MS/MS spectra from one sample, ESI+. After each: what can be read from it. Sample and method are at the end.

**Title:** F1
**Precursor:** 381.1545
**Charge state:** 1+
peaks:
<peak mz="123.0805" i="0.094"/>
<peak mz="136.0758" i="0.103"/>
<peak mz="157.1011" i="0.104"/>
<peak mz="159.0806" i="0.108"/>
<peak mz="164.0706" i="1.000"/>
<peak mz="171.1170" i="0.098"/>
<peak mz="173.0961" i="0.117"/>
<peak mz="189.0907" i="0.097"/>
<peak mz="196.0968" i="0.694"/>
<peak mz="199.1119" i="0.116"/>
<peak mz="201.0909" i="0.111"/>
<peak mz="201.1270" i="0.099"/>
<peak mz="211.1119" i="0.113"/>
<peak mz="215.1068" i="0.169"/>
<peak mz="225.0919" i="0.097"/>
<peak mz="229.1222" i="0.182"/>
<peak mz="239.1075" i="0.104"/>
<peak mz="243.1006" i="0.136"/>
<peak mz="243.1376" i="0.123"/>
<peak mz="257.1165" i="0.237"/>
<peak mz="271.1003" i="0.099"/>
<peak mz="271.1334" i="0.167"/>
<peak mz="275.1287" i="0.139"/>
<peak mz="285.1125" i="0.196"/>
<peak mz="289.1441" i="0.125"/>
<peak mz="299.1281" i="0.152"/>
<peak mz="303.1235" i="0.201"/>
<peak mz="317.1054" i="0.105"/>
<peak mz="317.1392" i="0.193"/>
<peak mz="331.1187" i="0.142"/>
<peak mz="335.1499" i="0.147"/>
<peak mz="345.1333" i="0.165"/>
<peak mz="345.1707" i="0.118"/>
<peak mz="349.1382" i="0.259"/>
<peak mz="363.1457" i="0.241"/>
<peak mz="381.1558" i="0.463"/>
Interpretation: Ion C19H25O8+, likely [M+H]+ of C19H24O8; structure open. Confidence 0.86. Retention time: 5.5 min.
Peak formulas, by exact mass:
- 123.0805 C8H11O+
- 157.1011 C12H13+
- 159.0806 C11H11O+
- 171.1170 C13H15+
- 173.0961 C12H13O+
- 189.0907 C12H13O2+
- 199.1119 C14H15O+
- 201.0909 C13H13O2+
- 201.1270 C14H17O+
- 211.1119 C15H15O+
- 215.1068 C14H15O2+
- 229.1222 C15H17O2+
- 239.1075 C16H15O2+
- 243.1006 C15H15O3+
- 243.1376 C16H19O2+
- 257.1165 C16H17O3+
- 271.1334 C17H19O3+
- 275.1287 C16H19O4+
- 285.1125 C17H17O4+
- 289.1441 C17H21O4+
- 299.1281 C18H19O4+
- 303.1235 C17H19O5+
- 317.1392 C18H21O5+
- 335.1499 C18H23O6+
- 345.1333 C19H21O6+
- 381.1558 C19H25O8+ precursor

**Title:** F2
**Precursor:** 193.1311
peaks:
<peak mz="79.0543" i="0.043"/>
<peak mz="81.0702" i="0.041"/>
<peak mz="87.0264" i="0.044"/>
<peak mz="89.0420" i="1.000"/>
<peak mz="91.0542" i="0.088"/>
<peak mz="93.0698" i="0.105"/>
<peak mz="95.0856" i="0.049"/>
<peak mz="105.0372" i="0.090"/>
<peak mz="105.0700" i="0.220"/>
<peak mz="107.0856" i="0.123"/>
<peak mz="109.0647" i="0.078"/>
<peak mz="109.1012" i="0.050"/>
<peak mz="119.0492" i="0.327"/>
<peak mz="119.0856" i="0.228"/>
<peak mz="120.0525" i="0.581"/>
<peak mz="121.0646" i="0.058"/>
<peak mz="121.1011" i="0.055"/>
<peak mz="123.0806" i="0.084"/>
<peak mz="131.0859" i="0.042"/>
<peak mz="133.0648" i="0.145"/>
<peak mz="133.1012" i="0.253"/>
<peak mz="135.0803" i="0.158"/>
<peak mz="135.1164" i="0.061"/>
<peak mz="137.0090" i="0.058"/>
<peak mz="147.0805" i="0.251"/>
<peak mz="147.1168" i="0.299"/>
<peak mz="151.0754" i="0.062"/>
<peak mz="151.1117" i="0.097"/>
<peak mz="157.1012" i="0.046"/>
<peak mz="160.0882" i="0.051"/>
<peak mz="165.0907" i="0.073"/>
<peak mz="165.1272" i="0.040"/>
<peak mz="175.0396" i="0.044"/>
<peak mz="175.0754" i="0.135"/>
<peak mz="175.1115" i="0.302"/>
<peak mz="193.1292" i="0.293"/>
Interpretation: The ion is C9H18N2NaO+. This ion alone may not settle the call. Much of the strong signal is not assigned to this ion. Retention time: 5.6 min.

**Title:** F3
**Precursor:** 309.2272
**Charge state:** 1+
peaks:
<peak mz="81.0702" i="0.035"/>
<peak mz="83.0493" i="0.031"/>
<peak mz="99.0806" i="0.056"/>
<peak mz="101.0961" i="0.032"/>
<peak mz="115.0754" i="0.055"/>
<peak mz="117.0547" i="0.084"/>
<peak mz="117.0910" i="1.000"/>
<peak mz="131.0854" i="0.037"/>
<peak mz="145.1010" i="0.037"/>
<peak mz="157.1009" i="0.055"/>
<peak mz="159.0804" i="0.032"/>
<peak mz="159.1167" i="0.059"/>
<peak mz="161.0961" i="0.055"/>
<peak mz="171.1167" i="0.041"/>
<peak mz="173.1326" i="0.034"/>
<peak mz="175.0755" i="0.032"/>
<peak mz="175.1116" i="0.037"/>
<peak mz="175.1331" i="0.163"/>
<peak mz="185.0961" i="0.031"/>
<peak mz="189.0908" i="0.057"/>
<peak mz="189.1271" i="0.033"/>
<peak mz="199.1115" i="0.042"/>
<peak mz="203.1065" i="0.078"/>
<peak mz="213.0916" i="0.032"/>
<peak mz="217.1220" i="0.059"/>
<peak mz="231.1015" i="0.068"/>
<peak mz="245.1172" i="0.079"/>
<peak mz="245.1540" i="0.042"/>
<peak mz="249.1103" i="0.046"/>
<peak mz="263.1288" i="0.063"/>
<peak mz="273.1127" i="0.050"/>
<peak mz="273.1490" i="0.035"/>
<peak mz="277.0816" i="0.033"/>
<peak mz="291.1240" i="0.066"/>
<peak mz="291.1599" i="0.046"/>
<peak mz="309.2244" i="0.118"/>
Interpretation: Best ion formula, uncertain: C15H33O6+. Confidence 0.81. Retention time: 5.4 min.
Peak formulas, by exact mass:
- 99.0806 C6H11O+
- 115.0754 C6H11O2+
- 117.0547 C5H9O3+
- 117.0910 C6H13O2+
- 157.1009 C12H13+
- 159.1167 C12H15+
- 161.0961 C11H13O+
- 175.1331 C9H19O3+
- 309.2244 C15H33O6+ precursor
Structure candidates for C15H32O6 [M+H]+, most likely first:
- PPG (5), CC(O)COC(C)COC(C)COC(C)COC(C)CO: 21%
- CC(O)COC(C)COCC(C)OCC(C)OCC(C)O: 8%
- not listed: 71%

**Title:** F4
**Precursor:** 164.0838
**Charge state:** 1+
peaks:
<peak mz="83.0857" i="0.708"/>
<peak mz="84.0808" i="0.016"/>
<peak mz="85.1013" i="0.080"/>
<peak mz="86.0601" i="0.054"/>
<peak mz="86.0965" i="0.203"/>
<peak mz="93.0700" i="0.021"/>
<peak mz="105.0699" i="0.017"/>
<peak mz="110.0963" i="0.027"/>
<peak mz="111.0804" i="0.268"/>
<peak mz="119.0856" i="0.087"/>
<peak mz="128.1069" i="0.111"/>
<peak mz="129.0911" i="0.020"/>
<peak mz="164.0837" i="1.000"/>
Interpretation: Best ion formula, uncertain: C7H15ClNO+. Confidence 0.59. Retention time: 5.5 min.
Peak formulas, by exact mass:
- 83.0857 C6H11+
- 85.1013 C6H13+
- 86.0601 C4H8NO+
- 86.0965 C5H12N+
- 128.1069 C7H14NO+
- 164.0837 C7H15ClNO+ precursor
Structure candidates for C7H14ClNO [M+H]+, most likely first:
- 7-chloroheptanamide, NC(=O)CCCCCCCl: 23%
- not listed: 77%

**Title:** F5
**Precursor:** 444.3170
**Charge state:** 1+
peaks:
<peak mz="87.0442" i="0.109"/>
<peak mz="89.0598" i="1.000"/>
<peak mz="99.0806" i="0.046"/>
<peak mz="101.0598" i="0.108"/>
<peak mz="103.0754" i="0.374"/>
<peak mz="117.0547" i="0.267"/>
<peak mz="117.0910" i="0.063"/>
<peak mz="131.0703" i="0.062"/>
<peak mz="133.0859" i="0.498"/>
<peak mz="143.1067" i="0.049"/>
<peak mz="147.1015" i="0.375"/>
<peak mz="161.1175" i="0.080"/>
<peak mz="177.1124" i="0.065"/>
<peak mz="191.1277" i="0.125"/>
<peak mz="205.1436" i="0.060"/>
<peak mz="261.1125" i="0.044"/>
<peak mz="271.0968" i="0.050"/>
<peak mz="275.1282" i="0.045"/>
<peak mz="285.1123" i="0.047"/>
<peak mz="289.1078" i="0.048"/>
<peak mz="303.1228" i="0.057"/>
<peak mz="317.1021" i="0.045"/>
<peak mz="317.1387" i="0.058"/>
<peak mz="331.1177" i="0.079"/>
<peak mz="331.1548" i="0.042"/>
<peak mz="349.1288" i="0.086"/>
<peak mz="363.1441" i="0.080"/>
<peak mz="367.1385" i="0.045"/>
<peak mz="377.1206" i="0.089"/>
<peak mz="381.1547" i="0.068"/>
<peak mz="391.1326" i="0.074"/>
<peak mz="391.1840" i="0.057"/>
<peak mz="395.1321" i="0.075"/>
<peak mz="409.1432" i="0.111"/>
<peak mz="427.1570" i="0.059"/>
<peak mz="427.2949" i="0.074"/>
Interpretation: Ion C20H46NO9+, likely [M+NH4]+ of C20H42O9; structure open. Class: Organooxygen compounds. Confidence 0.87. Retention time: 5.5 min.
Peak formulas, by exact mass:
- 87.0442 C4H7O2+
- 89.0598 C4H9O2+
- 99.0806 C6H11O+
- 101.0598 C5H9O2+
- 103.0754 C5H11O2+
- 117.0547 C5H9O3+
- 117.0910 C6H13O2+
- 131.0703 C6H11O3+
- 133.0859 C6H13O3+
- 143.1067 C8H15O2+
- 147.1015 C7H15O3+
- 161.1175 C8H17O3+
- 177.1124 C8H17O4+
- 191.1277 C9H19O4+
- 205.1436 C10H21O4+

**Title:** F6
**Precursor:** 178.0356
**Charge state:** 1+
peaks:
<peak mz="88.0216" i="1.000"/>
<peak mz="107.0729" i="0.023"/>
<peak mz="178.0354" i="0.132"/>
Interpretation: Ion C6H12NOS2+, likely [M+H]+ of C6H11NOS2; structure open. Confidence 0.90. Retention time: 5.4 min.
Peak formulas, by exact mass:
- 88.0216 C3H6NS+
- 178.0354 C6H12NOS2+ precursor

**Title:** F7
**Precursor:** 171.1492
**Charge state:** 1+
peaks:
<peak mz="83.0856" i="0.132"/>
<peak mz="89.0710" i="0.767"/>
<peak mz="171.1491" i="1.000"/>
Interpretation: Ion C9H19N2O+, likely [M+H]+ of C9H18N2O; structure open. Confidence 0.93. Retention time: 5.6 min.
Peak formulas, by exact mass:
- 83.0856 C6H11+
- 89.0710 C3H9N2O+
- 171.1491 C9H19N2O+ precursor
Structure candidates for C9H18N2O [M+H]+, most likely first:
- 2-amino-N-cyclohexylpropanamide, CC(N)C(=O)NC1CCCCC1: 8%
- 2-(methylamino)-N-(1-methylcyclopentyl)acetamide, CNCC(=O)NC1(C)CCCC1: 4%
- 1-Cyclohexyl-3-ethylurea, CCNC(=O)NC1CCCCC1: 4%
- not listed: 84%

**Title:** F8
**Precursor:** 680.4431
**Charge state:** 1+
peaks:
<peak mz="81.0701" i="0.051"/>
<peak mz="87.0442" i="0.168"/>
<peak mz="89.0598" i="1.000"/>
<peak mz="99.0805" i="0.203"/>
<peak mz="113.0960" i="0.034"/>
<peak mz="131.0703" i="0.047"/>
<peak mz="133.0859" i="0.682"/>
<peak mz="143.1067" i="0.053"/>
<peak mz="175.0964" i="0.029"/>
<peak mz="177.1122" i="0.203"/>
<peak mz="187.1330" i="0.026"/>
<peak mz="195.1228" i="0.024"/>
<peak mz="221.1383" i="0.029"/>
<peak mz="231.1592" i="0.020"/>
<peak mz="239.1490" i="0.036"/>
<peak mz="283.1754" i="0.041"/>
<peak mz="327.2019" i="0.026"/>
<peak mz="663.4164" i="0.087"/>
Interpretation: Ion C30H66NO15+, likely [M+NH4]+ of C30H62O15; structure open. Class: Organooxygen compounds. Confidence 0.86. Retention time: 5.6 min.
Peak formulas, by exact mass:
- 81.0701 C6H9+
- 87.0442 C4H7O2+
- 89.0598 C4H9O2+
- 99.0805 C6H11O+
- 131.0703 C6H11O3+
- 133.0859 C6H13O3+
- 143.1067 C8H15O2+
- 177.1122 C8H17O4+
- 283.1754 C12H27O7+
- 663.4164 C30H63O15+
Structure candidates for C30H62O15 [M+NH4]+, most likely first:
- CCOCCOCCOCCOCCOCCOCCOCCOCCOCCOCCOCCOCCOCCOCCO: 43%
- OCCOCCOCCOCCOCCOCCOCCCCOCCOCCOCCOCCOCCOCCOCCO: 17%
- not listed: 40%

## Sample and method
Source given for the study: environmental samples
MS platform: Q Exactive
Preparation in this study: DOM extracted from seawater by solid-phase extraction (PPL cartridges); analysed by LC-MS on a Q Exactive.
Extract: solid-phase extraction (PPL)
Method: Q Exactive LC-MS
Material: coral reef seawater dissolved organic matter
Setting: coral reef
Title: DOM - Curacao Coral Reef
Keywords: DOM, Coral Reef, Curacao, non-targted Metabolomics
